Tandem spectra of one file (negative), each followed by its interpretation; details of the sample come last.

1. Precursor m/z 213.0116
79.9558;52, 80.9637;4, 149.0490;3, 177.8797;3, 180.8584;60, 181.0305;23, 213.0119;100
Likely inorganic or metal-containing ion. Retention time: 30 s. Collision energy 40.

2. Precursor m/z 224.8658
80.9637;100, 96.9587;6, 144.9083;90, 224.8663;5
Likely inorganic or metal-containing ion. The spectrum may be mixed. Retention time: 30 s. Collision energy 40.

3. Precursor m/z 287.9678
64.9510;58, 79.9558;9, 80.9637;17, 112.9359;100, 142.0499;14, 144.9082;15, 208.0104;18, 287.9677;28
Likely inorganic or metal-containing ion. Retention time: 31 s. Collision energy 40.

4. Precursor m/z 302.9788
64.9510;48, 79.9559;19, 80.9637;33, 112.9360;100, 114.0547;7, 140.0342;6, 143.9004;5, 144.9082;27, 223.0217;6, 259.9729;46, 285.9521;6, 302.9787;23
Likely inorganic or metal-containing ion. Retention time: 31 s. Collision energy 40.

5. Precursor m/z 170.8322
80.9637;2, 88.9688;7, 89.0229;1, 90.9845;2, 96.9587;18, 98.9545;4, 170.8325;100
Likely inorganic or metal-containing ion. The spectrum may be mixed. Retention time: 32 s. Collision energy 40.

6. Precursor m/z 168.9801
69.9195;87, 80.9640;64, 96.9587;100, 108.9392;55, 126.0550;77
Likely inorganic or metal-containing ion. The spectrum may be mixed. Retention time: 33 s. Collision energy 40.

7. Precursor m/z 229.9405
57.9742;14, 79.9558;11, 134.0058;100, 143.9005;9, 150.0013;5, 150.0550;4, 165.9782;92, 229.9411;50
Likely inorganic or metal-containing ion. Retention time: 34 s. Collision energy 40.

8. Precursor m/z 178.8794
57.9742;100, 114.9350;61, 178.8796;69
Likely inorganic or metal-containing ion. Retention time: 35 s. Collision energy 40.

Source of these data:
Sample origin: Mus musculus
Mass spectrometer: Thermo Q Exactive Plus Orbitrap
Material: heart
Method: negative ion mode, reversed phase C18
Time: 8 weeks post-surgery
Treatment: sham surgery (control)
Genotype: Fgf21 floxed control (wild type)
Sample: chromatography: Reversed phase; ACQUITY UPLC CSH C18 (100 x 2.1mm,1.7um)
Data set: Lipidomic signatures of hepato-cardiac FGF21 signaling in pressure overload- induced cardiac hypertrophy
